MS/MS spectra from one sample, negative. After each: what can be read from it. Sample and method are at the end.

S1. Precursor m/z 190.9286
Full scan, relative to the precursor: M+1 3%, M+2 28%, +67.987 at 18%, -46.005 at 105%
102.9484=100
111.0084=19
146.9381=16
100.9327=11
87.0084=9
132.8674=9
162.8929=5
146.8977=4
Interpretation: Reads as inorganic or metal-containing ion. It comes off at 3.3 min. Energy setting: 35.

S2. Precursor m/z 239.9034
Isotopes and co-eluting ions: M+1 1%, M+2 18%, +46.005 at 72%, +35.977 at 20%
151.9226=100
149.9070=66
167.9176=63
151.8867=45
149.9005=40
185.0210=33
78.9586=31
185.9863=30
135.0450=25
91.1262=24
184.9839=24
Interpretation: Reads as inorganic or metal-containing ion. It comes off at 3.3 min. Energy setting: 35.

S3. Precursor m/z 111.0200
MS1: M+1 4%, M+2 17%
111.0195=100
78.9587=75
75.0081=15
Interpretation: Reads as inorganic or metal-containing ion. It comes off at 3.3 min. Energy setting: 35.

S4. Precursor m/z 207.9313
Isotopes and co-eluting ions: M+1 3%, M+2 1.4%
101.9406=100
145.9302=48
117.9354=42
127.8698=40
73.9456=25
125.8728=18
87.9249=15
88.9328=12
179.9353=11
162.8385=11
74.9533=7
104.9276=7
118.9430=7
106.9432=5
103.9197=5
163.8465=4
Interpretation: Reads as inorganic or metal-containing ion. It comes off at 3.3 min. Energy setting: 35.

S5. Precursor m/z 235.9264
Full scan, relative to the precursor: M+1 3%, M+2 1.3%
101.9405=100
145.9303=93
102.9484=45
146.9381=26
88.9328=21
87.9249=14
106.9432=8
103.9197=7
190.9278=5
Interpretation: Reads as inorganic or metal-containing ion. It comes off at 3.3 min. Energy setting: 35.

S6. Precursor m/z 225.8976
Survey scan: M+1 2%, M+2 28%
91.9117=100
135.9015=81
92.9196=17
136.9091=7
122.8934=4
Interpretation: Reads as inorganic or metal-containing ion. It comes off at 3.3 min. Energy setting: 35.

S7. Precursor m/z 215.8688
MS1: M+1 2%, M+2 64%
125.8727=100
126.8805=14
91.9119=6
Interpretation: Reads as inorganic or metal-containing ion. It comes off at 3.3 min. Energy setting: 35.

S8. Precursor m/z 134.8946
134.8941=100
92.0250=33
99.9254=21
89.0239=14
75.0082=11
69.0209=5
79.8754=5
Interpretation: No formula scored well. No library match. The spectrum may be mixed. It comes off at 3.3 min. Energy setting: 35.

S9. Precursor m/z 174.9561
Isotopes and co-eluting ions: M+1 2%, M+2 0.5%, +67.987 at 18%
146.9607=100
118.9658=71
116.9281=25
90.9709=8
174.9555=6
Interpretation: Reads as calcium adduct ion (CaC3H3O6-). It comes off at 3.3 min. Energy setting: 35.

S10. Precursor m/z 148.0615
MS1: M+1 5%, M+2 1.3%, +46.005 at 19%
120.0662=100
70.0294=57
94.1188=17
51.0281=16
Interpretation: Best ion formula, uncertain: C5H10NO4-. It comes off at 3.3 min. Energy setting: 35.
Annotated peaks: 70.0294 C3H4NO-; 120.0662 C4H10NO3-

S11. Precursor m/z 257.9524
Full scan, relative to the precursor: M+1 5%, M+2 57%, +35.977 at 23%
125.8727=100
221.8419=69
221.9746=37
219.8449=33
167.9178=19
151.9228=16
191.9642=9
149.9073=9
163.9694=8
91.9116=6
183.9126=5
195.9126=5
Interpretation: Reads as inorganic or metal-containing ion. It comes off at 3.3 min. Energy setting: 35.

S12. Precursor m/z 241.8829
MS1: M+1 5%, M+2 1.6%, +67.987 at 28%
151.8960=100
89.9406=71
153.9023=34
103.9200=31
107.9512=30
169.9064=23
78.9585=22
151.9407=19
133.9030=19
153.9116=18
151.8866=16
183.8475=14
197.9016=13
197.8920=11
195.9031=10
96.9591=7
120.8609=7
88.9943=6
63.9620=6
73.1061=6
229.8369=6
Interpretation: Reads as inorganic or metal-containing ion. It comes off at 3.2 min. Energy setting: 35.

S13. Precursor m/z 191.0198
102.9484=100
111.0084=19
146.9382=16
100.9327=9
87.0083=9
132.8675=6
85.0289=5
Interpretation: The ion is C6H7O7-. Much of the strong signal is not assigned to this ion. The spectrum may be mixed. It comes off at 3.2 min. Energy setting: 35.

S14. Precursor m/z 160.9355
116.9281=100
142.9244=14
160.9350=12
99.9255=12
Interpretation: Reads as inorganic or metal-containing ion. It comes off at 3.3 min. Energy setting: 35.

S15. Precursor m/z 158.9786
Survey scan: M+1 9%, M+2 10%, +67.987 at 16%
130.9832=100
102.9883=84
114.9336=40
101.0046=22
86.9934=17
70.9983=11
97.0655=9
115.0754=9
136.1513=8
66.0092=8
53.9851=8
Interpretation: Reads as magnesium adduct ion (MgC3H3O6-). It comes off at 3.3 min. Energy setting: 35.

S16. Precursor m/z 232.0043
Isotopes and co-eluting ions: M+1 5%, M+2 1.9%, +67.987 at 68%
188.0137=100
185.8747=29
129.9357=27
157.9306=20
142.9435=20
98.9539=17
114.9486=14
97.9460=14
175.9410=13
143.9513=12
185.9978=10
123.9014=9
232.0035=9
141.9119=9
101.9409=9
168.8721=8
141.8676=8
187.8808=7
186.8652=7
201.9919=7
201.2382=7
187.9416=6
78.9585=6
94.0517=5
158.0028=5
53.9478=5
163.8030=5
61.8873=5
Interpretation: Reads as inorganic or metal-containing ion. It comes off at 3.3 min. Energy setting: 35.

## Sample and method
Species: Homo sapiens
Acquired on: Thermo Fusion Tribrid Orbitrap
Preparation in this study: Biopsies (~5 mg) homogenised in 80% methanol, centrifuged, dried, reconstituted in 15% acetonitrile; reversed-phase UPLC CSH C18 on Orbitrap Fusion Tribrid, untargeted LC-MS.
Treatment: after FMT-AID
Material: colon biopsy
Clinical group: ulcerative colitis
Sample: factor: Post-FMT; chromatography: Reversed phase; ACQUITY UPLC CSH C18 (100 x 1 mm, 1.7 um)
Study: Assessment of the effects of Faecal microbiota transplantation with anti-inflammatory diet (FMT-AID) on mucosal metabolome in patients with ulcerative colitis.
